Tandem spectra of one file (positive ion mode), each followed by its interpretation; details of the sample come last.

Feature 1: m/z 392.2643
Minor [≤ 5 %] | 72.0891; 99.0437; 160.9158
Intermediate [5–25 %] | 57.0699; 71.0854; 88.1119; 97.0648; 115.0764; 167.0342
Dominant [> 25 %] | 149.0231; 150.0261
Ion formula probably C19H38NO7+. Another ion of the same compound would help confirm this. The spectrum may be mixed. Retention 777 s. Energy setting: 30.
Assigned peaks: 57.0699 = C4H9+; 71.0854 = C5H11+; 88.1119 = C5H14N+; 97.0648 = C6H9O+; 149.0231 = C8H5O3+; 167.0342 = C8H7O4+

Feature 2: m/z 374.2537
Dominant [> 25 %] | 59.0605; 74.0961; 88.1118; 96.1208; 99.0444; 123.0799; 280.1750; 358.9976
Ion formula probably C19H36NO6+. A better scan would help confirm this. The spectrum may be mixed. Retention 777 s. Energy setting: 30.
Assigned peaks: 74.0961 = C4H12N+; 88.1118 = C5H14N+; 99.0444 = C5H7O2+; 123.0799 = C8H11O+; 280.1750 = C12H26NO6+

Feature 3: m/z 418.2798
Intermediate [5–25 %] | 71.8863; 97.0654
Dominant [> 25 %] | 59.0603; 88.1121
Ion formula probably C21H40NO7+. Another ion of the same compound would help confirm this. The spectrum may be mixed. Retention 777 s. Energy setting: 30.
Assigned peaks: 88.1121 = C5H14N+; 97.0654 = C6H9O+

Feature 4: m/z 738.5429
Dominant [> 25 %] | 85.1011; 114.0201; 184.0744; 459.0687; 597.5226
Ion formula probably C42H77NO7P+. Retention 778 s. Energy setting: 30.
Assigned peaks: 85.1011 = C6H13+; 184.0744 = C12H10NO+; 597.5226 = C40H69O3+

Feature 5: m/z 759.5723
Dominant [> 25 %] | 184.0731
Ion formula probably C42H81NO8P+. Retention 778 s. Energy setting: 30.

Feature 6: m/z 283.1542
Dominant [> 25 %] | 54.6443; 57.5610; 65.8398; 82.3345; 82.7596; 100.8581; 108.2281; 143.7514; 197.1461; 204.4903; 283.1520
Composition C15H23O5+; not identified further. May be an in-source fragment. Much of the strong signal is not assigned to this ion. The spectrum may be mixed. Retention 778 s. Energy setting: 30.

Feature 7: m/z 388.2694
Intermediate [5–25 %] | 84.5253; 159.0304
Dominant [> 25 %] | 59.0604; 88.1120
Ion formula probably C20H38NO6+. Another ion of the same compound would help confirm this. The spectrum may be mixed. Retention 779 s. Energy setting: 30.
Assigned peaks: 88.1120 = C5H14N+

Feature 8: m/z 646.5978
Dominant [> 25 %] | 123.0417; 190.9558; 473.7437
Ion formula probably C38H80NO6+. Another ion of the same compound would help confirm this. Much of the strong signal is not assigned to this ion. Retention 779 s. Energy setting: 30.

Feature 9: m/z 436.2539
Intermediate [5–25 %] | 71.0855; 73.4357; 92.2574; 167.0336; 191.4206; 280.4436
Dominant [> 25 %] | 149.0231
Ion formula probably C20H38NO9+. Another ion of the same compound would help confirm this. The spectrum may be mixed. Retention 779 s. Energy setting: 30.
Assigned peaks: 71.0855 = C5H11+; 149.0231 = C8H5O3+; 167.0336 = C8H7O4+

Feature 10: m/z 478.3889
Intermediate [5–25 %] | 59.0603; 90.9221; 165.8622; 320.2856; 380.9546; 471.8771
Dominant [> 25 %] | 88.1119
Ion formula probably C29H52NO4+. A better scan would help confirm this. The spectrum may be mixed. Retention 779 s. Energy setting: 30.
Assigned peaks: 88.1119 = C5H14N+

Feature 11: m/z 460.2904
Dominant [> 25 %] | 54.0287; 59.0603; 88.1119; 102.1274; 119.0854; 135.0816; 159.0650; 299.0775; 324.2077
Ion formula probably C23H42NO8+. This spectrum alone may not be enough to confirm it. The spectrum may be mixed. Retention 779 s. Energy setting: 30.
Assigned peaks: 119.0854 = C9H11+; 159.0650 = C7H11O4+; 324.2077 = C22H28O2+•

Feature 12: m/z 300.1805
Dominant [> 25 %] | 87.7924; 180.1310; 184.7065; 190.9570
Ion formula probably C15H26NO5+. Another ion of the same compound would help confirm this. Much of the strong signal is not assigned to this ion. Retention 779 s. Energy setting: 30.

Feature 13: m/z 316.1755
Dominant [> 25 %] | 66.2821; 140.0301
Ion formula probably C15H26NO6+. A better scan would help confirm this. The spectrum may be mixed. Retention 780 s. Energy setting: 30.

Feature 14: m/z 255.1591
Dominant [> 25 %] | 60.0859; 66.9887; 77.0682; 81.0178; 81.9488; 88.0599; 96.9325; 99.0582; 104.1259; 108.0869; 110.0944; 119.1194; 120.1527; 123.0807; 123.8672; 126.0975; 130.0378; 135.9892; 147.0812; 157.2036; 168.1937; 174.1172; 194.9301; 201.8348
Ion formula probably C14H23O4+. A better scan would help confirm this. Much of the strong signal is not assigned to this ion. The spectrum may be mixed. Retention 780 s. Energy setting: 30.

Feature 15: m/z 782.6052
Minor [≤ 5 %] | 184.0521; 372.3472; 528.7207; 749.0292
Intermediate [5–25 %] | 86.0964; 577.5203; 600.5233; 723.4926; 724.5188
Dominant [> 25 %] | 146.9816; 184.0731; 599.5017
Ion formula probably C45H85NO7P+. A better scan would help confirm this. The spectrum may be mixed. Retention 780 s. Energy setting: 30.
Assigned peaks: 86.0964 = C5H12N+; 184.0731 = C5H15NO4P+; 599.5017 = C39H67O4+

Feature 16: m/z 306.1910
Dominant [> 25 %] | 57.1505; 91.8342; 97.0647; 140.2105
Ion formula probably C14H28NO6+. Another ion of the same compound would help confirm this. Much of the strong signal is not assigned to this ion. Retention 780 s. Energy setting: 30.

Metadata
Source: Caenorhabditis elegans
Acquired on: Thermo Orbitrap ID-X Tribrid
Sample: material: whole worms (day 1 adults); method: positive mode lipidomics, C18; medium: NGM plates with OP50, 51 mM NaCl; time: day 1 adult; genotype: osm-8(dr170) mutant; sample source: C.Elegans tissue
Study: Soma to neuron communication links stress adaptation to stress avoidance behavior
